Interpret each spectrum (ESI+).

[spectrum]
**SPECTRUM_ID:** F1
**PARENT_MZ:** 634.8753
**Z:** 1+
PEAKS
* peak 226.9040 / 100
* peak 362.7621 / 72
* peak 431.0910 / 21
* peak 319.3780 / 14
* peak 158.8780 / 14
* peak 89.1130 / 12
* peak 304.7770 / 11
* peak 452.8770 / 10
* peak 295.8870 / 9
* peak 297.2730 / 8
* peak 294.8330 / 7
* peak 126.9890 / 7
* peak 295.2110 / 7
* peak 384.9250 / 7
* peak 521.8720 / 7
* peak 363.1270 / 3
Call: Reads as inorganic or metal-containing ion. Confidence 0.65. Observed at 0.2 min.

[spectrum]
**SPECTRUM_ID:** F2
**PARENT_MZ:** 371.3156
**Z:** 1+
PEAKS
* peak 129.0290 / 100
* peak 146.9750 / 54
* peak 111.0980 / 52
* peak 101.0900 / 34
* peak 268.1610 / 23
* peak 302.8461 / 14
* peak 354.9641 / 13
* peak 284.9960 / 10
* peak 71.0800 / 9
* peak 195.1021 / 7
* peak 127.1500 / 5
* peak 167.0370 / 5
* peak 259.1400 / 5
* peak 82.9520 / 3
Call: Composition C22H43O4+; not identified further. A better scan would help confirm this. Much of the strong signal is not assigned to this ion. Observed at 0.2 min.

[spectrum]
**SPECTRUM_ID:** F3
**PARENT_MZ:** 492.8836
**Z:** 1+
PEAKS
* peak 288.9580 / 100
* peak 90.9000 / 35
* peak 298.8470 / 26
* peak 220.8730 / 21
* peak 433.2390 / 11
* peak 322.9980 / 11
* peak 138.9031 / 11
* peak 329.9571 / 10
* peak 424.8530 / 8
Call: Reads as inorganic or metal-containing ion. Confidence 0.65. Observed at 0.2 min.

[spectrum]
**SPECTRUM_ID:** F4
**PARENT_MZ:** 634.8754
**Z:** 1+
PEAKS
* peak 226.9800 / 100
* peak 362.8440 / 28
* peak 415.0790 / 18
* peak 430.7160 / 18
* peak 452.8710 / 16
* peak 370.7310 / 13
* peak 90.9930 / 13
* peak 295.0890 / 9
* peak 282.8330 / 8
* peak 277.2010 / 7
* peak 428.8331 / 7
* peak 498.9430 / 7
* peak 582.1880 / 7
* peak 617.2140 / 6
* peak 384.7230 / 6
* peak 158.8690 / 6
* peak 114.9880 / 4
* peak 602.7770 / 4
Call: Reads as inorganic or metal-containing ion. Confidence 0.65. Observed at 0.2 min.

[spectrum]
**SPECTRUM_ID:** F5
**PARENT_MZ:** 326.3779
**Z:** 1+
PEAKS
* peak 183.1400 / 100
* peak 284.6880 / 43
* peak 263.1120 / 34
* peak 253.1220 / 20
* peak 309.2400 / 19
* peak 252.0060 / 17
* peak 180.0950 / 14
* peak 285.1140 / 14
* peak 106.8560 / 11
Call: Ion formula probably C22H48N+. Observed at 0.3 min.

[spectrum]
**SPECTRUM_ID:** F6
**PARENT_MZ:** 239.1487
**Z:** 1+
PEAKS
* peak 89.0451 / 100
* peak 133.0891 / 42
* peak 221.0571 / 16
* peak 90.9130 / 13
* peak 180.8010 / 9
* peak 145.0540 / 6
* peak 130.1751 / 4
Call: Composition C10H23O6+; not identified further. A better scan would help confirm this. Observed at 0.3 min.

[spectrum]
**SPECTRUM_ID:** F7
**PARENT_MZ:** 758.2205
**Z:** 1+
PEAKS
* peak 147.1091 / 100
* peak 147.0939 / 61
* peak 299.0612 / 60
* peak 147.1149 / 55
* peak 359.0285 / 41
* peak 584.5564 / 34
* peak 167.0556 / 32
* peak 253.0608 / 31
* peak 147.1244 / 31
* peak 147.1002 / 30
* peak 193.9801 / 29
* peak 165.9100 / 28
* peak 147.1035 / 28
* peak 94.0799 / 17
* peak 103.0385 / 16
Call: Fragments with one fitting formula: 167.0556 C6H7N4O2+, 103.0385 C4H7O3+. No confident formula. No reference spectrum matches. Observed at 0.3 min.

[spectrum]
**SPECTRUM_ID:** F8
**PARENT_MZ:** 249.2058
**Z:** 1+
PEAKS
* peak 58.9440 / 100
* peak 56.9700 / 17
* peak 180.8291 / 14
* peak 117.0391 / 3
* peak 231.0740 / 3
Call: Composition C13H29O4+; not identified further. A better scan would help confirm this. Much of the strong signal is not assigned to this ion. Observed at 0.3 min.

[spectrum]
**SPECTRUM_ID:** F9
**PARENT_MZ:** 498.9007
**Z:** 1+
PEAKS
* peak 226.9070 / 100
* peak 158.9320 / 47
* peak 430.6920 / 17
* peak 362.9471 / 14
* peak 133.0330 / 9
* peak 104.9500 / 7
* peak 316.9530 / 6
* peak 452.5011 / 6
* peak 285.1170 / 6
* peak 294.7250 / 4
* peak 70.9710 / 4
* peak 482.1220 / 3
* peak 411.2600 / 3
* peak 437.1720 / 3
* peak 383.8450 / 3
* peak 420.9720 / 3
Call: Reads as inorganic or metal-containing ion. Confidence 0.65. Observed at 0.3 min.

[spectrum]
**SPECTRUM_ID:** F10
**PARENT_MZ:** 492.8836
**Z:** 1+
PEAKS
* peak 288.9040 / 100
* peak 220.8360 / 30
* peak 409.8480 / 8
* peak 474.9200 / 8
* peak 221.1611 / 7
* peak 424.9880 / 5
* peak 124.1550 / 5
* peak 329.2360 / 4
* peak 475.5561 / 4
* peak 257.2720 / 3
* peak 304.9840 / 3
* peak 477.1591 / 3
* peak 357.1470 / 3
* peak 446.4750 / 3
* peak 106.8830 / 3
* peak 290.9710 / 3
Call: Reads as inorganic or metal-containing ion. Confidence 0.65. Observed at 0.3 min.

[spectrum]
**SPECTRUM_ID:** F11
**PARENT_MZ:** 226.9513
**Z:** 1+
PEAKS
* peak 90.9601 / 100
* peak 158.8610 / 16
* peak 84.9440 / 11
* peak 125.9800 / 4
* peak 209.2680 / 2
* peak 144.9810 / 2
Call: Reads as inorganic or metal-containing ion. Confidence 0.65. Observed at 0.3 min.

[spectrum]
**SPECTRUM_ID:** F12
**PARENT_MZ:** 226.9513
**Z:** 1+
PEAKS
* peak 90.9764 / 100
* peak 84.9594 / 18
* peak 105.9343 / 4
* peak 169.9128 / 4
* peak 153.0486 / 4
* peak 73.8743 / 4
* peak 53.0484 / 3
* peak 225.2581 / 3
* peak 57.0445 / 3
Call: Reads as inorganic or metal-containing ion. Confidence 0.65. Observed at 0.4 min.

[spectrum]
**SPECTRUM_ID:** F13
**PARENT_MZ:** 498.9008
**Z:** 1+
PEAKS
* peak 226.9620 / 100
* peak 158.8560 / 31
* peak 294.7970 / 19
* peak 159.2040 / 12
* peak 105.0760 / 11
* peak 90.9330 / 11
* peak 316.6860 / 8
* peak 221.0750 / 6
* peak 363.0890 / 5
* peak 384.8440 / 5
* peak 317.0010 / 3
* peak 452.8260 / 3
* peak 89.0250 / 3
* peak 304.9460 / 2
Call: Reads as inorganic or metal-containing ion. Confidence 0.65. Observed at 0.4 min.

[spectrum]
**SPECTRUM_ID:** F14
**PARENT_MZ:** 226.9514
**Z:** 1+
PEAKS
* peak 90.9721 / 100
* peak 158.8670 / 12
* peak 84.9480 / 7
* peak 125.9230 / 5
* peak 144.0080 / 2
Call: Reads as inorganic or metal-containing ion. Confidence 0.65. Observed at 0.4 min.

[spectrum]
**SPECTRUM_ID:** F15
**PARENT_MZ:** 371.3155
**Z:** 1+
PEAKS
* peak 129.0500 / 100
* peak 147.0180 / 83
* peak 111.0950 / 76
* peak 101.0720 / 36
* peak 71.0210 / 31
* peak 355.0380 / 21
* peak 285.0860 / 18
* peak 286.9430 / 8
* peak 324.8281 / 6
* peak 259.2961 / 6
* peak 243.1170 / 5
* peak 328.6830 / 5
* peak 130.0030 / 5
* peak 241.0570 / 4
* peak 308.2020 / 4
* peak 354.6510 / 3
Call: Composition C22H43O4+; not identified further. A better scan would help confirm this. Much of the strong signal is not assigned to this ion. Observed at 0.4 min.

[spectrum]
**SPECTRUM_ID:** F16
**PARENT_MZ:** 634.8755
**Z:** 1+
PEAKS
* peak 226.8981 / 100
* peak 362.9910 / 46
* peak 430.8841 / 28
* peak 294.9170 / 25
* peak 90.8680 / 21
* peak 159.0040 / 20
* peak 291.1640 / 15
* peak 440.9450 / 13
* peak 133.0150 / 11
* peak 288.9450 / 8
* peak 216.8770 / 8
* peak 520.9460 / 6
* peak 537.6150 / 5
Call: Reads as inorganic or metal-containing ion. Confidence 0.65. Observed at 0.5 min.

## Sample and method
Sample origin: Komagataella phaffii
MS platform: Orbitrap ID-X
Study design: Lipidomics of the yeast Komagataella phaffii by reverse-phase LC-MS/MS and MSn on an Orbitrap ID-X. The data set serves lipid annotation using MS3 fragmentation; no experimental groups are compared.
Method: reverse phase, positive mode, MSn (MS3) on Orbitrap ID-X
Material: yeast cells
Project: Komagataella phaffii lipids RP IDX
